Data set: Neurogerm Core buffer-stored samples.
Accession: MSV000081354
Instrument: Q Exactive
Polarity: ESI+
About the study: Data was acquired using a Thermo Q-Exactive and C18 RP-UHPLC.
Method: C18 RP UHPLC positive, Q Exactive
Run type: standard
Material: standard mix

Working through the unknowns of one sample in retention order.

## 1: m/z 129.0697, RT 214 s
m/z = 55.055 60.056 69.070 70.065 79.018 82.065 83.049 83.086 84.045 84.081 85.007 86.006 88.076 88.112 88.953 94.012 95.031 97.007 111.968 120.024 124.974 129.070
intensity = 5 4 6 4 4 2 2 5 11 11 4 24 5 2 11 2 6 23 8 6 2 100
No confident formula. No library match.

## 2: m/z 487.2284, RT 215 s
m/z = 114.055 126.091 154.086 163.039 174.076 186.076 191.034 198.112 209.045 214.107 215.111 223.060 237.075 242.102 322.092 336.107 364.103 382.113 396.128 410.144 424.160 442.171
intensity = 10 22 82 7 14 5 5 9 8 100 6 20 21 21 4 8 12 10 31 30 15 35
Neutral losses: C2H7N to 442.171. No confident formula. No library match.

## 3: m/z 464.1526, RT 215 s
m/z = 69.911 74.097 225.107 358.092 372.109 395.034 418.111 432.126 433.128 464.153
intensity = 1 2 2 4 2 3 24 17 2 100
label = - [C4H12N+] - [C18H16NO7+] [C19H18NO7+ (CH9NaO3 lost)] - [C18H21NNaO9+ (C2H6O lost)] [C19H23NNaO9+ (CH4O lost)] - [precursor]
Best ion formula, uncertain: C20H27NNaO10+. Another ion of the same compound would help confirm this. (p = 0.87)

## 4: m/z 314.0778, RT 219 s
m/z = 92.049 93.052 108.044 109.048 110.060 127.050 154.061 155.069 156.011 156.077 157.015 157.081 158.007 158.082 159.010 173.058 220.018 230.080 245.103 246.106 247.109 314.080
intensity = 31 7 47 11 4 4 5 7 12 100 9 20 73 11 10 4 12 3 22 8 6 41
No confident formula. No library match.

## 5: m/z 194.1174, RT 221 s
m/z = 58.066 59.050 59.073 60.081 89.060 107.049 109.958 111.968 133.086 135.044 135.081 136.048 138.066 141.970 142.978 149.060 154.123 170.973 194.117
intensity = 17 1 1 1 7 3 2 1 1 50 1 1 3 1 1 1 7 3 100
label = [C3H8N+] - - - - [C7H7O+ (C4H9NO lost)] - - - [C8H7O2+ (C3H9N lost)] - - - - - - - - [precursor]
Tentatively (4-carboxyphenyl)methyl-trimethylazanium, C[N+](C)(C)Cc1ccc(C(=O)O)cc1 (C11H16NO2, [M]+). (p = 0.55).
Chance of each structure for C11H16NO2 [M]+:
(4-carboxyphenyl)methyl-trimethylazanium, C[N+](C)(C)Cc1ccc(C(=O)O)cc1 (0.55)
(3-carboxyphenyl)methyl-trimethylazanium, C[N+](C)(C)Cc1cccc(C(=O)O)c1 (0.06)
something else (0.39)

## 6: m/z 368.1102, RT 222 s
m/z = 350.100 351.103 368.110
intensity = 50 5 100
label = [C18H17NNaO5+ (H2O lost)] - [precursor]
C18H19NNaO6+; most likely C18H19NO6 as [M+Na]+. No structure assigned. Another ion of the same compound would help confirm this. (p = 0.89)

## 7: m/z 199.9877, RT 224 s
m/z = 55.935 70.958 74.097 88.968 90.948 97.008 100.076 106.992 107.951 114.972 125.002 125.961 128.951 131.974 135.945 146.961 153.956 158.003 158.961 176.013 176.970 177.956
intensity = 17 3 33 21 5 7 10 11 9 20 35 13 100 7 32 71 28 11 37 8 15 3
Likely iron adduct ion: FeC5H8N2O3+. (p = 0.95)

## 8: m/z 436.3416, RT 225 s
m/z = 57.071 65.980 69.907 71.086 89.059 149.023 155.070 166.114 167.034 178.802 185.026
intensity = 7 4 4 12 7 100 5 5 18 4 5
label = [C4H9+] - - [C5H11+] - [C8H5O3+] [C8H11O3+] - [C8H7O4+] - -
C26H46NO4+; most likely C26H42O4 as [M+NH4]+. No structure assigned. Class: Benzene and substituted derivatives. (p = 0.91).
Chance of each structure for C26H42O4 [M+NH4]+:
Dinonyl phthalate, CCCCCCCCCOC(=O)c1ccccc1C(=O)OCCCCCCCCC (0.11)
Octyl decyl phthalate, CCCCCCCCCCOC(=O)c1ccccc1C(=O)OCCCCCCCC (0.05)
1-O-heptyl 2-O-undecyl benzene-1,2-dicarboxylate, CCCCCCCCCCCOC(=O)c1ccccc1C(=O)OCCCCCCC (0.04)
bis(2-ethylheptyl) benzene-1,2-dicarboxylate, CCCCCC(CC)COC(=O)c1ccccc1C(=O)OCC(CC)CCCCC (0.03)
something else (0.77)

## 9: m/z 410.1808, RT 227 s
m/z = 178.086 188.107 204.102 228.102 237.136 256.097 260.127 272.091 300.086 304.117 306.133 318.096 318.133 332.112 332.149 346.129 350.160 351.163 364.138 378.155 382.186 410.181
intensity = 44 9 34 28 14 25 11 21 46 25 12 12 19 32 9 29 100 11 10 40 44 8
label = [C10H12NO2+] [C12H14NO+] [C12H14NO2+] [C14H14NO2+] [C13H19NO3+•] - [C15H18NO3+] - - [C16H18NO5+] [C16H20NO5+] - [C17H20NO5+ (C3H8O3 lost)] [C17H18NO6+ (C3H10O2 lost)] [C18H22NO5+ (C2H6O3 lost)] [C18H20NO6+ (C2H8O2 lost)] [C18H24NO6+ (C2H4O2 lost)] - [C18H22NO7+ (C2H6O lost)] [C19H24NO7+ (CH4O lost)] [C19H28NO7+ (CO lost)] [precursor]
C20H28NO8+; most likely C20H27NO8 as [M+H]+. No structure assigned. (p = 0.85)

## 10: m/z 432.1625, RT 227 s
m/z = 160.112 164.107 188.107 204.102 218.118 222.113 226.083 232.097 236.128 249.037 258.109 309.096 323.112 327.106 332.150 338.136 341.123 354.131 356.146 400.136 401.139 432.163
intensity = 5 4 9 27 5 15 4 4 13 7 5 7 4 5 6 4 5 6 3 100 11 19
label = [C11H14N+] - [C12H14NO+] [C12H14NO2+] [C13H16NO2+] [C12H16NO3+] [C12H13NNaO2+] - [C13H18NO3+] [C10H10NaO6+] [C13H17NNaO3+] - - - [C18H22NO5+] [C18H21NNaO4+ (C2H6O4 lost)] [C16H21O8+ (C4H6NNa lost)] [C18H21NNaO5+ (C2H6O3 lost)] - [C19H23NNaO7+ (CH4O lost)] - [precursor]
C20H27NNaO8+; most likely C20H27NO8 as [M+Na]+. No structure assigned. Another ion of the same compound would help confirm this. (p = 0.79)

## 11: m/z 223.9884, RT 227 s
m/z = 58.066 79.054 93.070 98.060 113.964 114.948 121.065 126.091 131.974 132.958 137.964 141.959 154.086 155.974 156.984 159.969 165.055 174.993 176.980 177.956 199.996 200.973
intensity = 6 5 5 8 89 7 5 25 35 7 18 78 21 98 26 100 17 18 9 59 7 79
Reads as inorganic or metal-containing ion. (p = 0.80)

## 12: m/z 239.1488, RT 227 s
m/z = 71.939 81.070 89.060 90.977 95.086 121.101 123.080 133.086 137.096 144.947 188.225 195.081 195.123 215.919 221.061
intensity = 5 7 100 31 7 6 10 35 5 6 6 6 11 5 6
label = - [C6H9+] [C4H9O2+] - [C7H11+] [C9H13+] [C8H11O+] [C6H13O3+] [C9H13O+] - - - [C8H19O5+ (C2H4O lost)] - -
Tentatively pentaethylene glycol, OCCOCCOCCOCCOCCO (C10H22O6, [M+H]+). Class: Organooxygen compounds. (p = 0.61).
Chance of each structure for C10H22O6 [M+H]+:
pentaethylene glycol, OCCOCCOCCOCCOCCO (0.61)
something else (0.39)

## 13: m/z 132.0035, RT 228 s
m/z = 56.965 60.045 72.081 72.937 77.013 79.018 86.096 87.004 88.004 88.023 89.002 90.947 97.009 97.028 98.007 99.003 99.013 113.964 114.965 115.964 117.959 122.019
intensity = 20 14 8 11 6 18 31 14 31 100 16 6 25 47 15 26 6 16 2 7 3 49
No confident formula. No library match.

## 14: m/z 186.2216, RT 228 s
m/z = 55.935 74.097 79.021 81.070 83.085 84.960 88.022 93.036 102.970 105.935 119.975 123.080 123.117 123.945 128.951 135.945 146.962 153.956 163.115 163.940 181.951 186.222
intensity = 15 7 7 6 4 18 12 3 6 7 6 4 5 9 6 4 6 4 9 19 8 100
Best ion formula, uncertain: C12H28N+. The call may need more than this one scan.

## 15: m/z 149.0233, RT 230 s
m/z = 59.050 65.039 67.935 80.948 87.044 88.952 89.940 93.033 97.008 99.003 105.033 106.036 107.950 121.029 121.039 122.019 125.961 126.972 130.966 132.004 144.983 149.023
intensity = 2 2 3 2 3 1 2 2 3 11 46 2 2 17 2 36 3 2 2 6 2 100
label = - [C5H5+ (C3O3 lost)] - - - - - [C6H5O+ (C2O2 lost)] - - [C7H5O+ (CO2 lost)] - - [C7H5O2+ (CO lost)] - - - - - - - [precursor]
The ion is C8H5O3+. A better scan would help confirm this. (p = 0.97)

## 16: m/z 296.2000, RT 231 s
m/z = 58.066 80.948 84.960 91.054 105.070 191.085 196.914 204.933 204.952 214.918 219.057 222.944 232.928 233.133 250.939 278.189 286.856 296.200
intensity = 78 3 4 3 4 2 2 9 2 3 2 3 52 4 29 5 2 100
No confident formula. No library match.

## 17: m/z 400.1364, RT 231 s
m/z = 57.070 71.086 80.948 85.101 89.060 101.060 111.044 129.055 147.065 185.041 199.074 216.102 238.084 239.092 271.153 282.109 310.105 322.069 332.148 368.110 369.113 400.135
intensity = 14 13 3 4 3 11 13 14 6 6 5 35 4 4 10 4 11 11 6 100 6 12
label = [C4H9+] [C5H11+] - - - [C5H9O2+] [C6H7O2+] [C6H9O3+] [C6H11O4+] [C6H10NaO5+] [C13H11O2+] [C13H14NO2+] - - - - [C16H17NNaO4+ (C3H6O3 lost)] - - [C18H19NNaO6+ (CH4O lost)] - [precursor]
C19H23NNaO7+; most likely C19H23NO7 as [M+Na]+. No structure assigned. A better scan would help confirm this. (p = 0.78)

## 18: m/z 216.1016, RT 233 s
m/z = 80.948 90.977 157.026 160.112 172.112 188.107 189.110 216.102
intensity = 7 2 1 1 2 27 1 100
label = - - - - [C12H14N+ (CO2 lost)] [C12H14NO+ (CO lost)] - [precursor]
Best ion formula, uncertain: C13H14NO2+. (p = 0.53)

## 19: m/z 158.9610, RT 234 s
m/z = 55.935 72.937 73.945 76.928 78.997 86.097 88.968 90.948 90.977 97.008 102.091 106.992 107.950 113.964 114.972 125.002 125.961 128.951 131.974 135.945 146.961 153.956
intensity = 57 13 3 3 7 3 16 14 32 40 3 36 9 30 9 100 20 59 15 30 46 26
Reads as inorganic or metal-containing ion. (p = 0.80)

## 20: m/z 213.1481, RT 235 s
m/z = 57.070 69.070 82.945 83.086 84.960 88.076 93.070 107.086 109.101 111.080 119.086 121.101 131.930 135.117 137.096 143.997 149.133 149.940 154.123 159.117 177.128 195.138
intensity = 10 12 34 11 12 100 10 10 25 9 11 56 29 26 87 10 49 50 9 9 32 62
label = [C4H9+] [C5H9+] - [C6H11+] - - [C7H9+] [C8H11+] [C8H13+] [C7H11O+] [C9H11+ (C3H10O3 lost)] [C9H13+ (C3H8O3 lost)] - [C10H15+ (C2H6O3 lost)] [C9H13O+ (C3H8O2 lost)] - [C11H17+ (CH2O2 + H2O lost)] - - [C12H15+ (3 H2O lost)] [C12H17O+ (2 H2O lost)] [C12H19O2+ (H2O lost)]
C12H21O3+; most likely C12H20O3 as [M+H]+. No structure assigned. (p = 0.85)

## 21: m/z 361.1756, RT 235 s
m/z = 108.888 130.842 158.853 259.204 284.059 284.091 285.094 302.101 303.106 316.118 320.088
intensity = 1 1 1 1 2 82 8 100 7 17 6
label = - - - - - [C16H14NO4+ (C3H11NO lost)] - [C16H16NO5+ (C3H9N lost)] - [C17H18NO5+ (C2H7N lost)] -
Best ion formula, uncertain: C19H25N2O5+. (p = 0.61)

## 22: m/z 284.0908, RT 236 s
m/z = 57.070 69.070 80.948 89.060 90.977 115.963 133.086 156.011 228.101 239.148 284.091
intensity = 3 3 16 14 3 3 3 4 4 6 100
No confident formula. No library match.
